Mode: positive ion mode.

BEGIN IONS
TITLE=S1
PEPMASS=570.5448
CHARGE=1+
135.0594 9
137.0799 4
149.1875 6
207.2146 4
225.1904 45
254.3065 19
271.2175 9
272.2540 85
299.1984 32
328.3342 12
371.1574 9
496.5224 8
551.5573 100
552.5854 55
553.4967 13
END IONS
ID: Best ion formula, uncertain: C35H72NO4+. This scan alone may not settle the call. Some main peaks are unassigned, so the spectrum may be mixed. tR 1364 s.

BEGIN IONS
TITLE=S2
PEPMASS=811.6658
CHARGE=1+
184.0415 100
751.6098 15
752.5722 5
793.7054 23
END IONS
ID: Composition C47H92N2O6P+; not identified further. This scan alone may not settle the call. Some main peaks are unassigned, so the spectrum may be mixed. tR 1341 s.

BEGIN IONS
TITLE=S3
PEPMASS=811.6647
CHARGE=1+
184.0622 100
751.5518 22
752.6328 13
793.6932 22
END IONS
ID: Ion C47H92N2O6P+, likely [M+H]+ of C47H91N2O6P; structure open. This scan alone may not settle the call. Estimated probability 0.75. tR 1322 s.
Peaks:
m/z 184.0622 C11H8N2O+•

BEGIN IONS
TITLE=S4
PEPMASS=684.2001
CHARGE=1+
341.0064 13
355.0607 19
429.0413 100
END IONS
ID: Likely siloxane background ion. This scan alone may not settle the call. Estimated probability 0.93. tR 1301 s.

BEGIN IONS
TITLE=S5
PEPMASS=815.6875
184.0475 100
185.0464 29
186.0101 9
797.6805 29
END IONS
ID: Best ion formula, uncertain: C47H94N2O6P+. What was isolated is the M+2 isotope of that ion. tR 1383 s.

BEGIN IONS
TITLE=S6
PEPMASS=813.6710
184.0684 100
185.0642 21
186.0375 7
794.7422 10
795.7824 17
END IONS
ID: Best ion formula, uncertain: C47H92N2O6P+. What was isolated is the M+2 isotope of that ion. tR 1333 s.

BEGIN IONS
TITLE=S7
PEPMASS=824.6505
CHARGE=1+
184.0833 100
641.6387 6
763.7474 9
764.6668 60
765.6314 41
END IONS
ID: Best ion formula, uncertain: C48H91NO7P+. This scan alone may not settle the call. tR 1352 s.

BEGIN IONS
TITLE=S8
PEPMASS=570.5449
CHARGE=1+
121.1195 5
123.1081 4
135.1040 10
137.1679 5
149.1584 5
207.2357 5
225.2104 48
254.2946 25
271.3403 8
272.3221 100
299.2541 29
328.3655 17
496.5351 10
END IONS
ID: Best ion formula, uncertain: C35H72NO4+. This scan alone may not settle the call. tR 1354 s.

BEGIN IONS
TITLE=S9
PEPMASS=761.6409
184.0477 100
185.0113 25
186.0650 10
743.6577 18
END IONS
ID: Best ion formula, uncertain: C43H88N2O6P+. What was isolated is the M+2 isotope of that ion. tR 1316 s.

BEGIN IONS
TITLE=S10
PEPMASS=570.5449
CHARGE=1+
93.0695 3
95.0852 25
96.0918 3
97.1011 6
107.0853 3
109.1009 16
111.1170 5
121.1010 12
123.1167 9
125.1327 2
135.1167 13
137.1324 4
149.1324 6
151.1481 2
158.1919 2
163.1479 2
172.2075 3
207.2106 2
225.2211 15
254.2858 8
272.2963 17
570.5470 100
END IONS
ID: Best ion formula, uncertain: C35H72NO4+. This scan alone may not settle the call. Estimated probability 0.62. tR 1354 s.
Peaks:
m/z 93.0695 C7H9+
m/z 95.0852 C7H11+
m/z 97.1011 C7H13+
m/z 107.0853 C8H11+
m/z 109.1009 C8H13+
m/z 111.1170 C8H15+
m/z 121.1010 C9H13+
m/z 123.1167 C9H15+
m/z 125.1327 C9H17+
m/z 135.1167 C10H15+
m/z 137.1324 C10H17+
m/z 149.1324 C11H17+
m/z 151.1481 C11H19+
m/z 163.1479 C12H19+
m/z 207.2106 C15H27+
m/z 225.2211 C15H29O+
m/z 570.5470 precursor

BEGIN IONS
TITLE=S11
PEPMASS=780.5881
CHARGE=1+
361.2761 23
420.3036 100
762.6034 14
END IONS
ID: Composition C45H83NO7P+; not identified further. This scan alone may not settle the call. tR 1379 s.

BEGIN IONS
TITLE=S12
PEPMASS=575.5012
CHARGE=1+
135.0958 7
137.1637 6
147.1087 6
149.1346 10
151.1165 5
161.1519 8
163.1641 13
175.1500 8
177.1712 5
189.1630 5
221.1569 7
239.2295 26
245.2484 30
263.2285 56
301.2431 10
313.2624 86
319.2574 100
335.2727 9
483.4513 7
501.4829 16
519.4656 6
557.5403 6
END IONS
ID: Composition C37H67O4+; not identified further. This scan alone may not settle the call. Some main peaks are unassigned, so the spectrum may be mixed. tR 1337 s.

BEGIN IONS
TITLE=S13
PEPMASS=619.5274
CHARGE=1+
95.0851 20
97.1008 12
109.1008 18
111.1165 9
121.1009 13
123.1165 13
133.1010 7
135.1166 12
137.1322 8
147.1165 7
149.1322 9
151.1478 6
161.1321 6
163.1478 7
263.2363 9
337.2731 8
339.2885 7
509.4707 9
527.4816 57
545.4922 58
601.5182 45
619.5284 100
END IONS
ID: Ion C39H71O5+, likely [M+H]+ of C39H70O5; structure open. Estimated probability 0.85. tR 1346 s.
Peaks:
m/z 95.0851 C7H11+
m/z 97.1008 C7H13+
m/z 109.1008 C8H13+
m/z 111.1165 C8H15+
m/z 121.1009 C9H13+
m/z 123.1165 C9H15+
m/z 133.1010 C10H13+
m/z 135.1166 C10H15+
m/z 137.1322 C10H17+
m/z 147.1165 C11H15+
m/z 149.1322 C11H17+
m/z 151.1478 C11H19+
m/z 161.1321 C12H17+
m/z 163.1478 C12H19+
m/z 263.2363 C18H31O+
m/z 337.2731 C21H37O3+
m/z 339.2885 C21H39O3+
m/z 509.4707 C36H61O+ loss of C3H10O4
m/z 527.4816 C36H63O2+ loss of C3H8O3
m/z 545.4922 C36H65O3+ loss of C3H6O2
m/z 601.5182 C39H69O4+ loss of H2O
m/z 619.5284 precursor

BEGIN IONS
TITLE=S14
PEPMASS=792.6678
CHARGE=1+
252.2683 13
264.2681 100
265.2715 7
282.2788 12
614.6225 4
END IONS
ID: Likely the lipid HexCer 42:2;O2 (C48H91NO8, [M+H-H2O]+). Estimated probability 0.82. tR 1404 s.
Peaks:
m/z 252.2683 C17H34N+
m/z 264.2681 C18H34N+
m/z 282.2788 C18H36NO+
m/z 614.6225 C42H80NO+ loss of C6H10O6

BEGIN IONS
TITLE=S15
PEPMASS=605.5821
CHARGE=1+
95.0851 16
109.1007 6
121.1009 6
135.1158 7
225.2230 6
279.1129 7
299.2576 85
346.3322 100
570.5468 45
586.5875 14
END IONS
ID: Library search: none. No formula scored well. Precursor loses H2O + NH3 to 570.5468. Low-mass fragments fit 121.1009 C9H13+, 109.1007 C8H13+, 95.0851 C7H11+. tR 1355 s.

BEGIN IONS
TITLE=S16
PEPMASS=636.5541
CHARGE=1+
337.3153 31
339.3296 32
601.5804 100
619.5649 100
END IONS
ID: Best ion formula, uncertain: C39H74NO5+. This scan alone may not settle the call. Some main peaks are unassigned, so the spectrum may be mixed. tR 1342 s.

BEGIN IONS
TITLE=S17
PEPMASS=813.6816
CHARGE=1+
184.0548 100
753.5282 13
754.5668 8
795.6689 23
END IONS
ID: Best ion formula, uncertain: C47H94N2O6P+. This scan alone may not settle the call. Some main peaks are unassigned, so the spectrum may be mixed. tR 1380 s.

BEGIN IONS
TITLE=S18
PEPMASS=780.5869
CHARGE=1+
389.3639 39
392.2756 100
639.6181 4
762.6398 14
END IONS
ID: Best ion formula, uncertain: C45H83NO7P+. tR 1359 s.

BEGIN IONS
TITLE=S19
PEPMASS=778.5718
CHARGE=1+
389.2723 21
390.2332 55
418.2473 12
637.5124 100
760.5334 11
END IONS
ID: Composition C45H81NO7P+; not identified further. This scan alone may not settle the call. tR 1302 s.

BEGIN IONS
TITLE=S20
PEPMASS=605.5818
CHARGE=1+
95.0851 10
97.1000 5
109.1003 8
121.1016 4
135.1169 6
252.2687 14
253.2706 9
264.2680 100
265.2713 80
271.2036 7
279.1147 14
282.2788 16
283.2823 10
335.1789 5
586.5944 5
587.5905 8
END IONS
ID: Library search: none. No formula scored well. Low-mass fragments fit 135.1169 C10H15+, 109.1003 C8H13+, 95.0851 C7H11+. tR 1364 s.

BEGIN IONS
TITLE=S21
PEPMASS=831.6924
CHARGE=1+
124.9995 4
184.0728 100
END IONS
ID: Ion C47H96N2O7P+, likely [M+H]+ of C47H95N2O7P; structure open. Estimated probability 0.85. tR 1348 s.
Peaks:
m/z 124.9995 C2H6O4P+
m/z 184.0728 C5H15NO4P+

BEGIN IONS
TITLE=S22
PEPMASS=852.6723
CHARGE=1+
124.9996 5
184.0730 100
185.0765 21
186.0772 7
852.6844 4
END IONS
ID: Likely the lipid PC O-42:5 (C50H92NO7P, [M+H]+). What was isolated is the M+2 isotope of that ion. Estimated probability 0.76. tR 1368 s.

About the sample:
Sample origin: Homo sapiens
Instrument: LTQ Velos ETD
Material: blood plasma
Clinical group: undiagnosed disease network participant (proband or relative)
Method: LC-MS/MS lipidomics positive mode
Title: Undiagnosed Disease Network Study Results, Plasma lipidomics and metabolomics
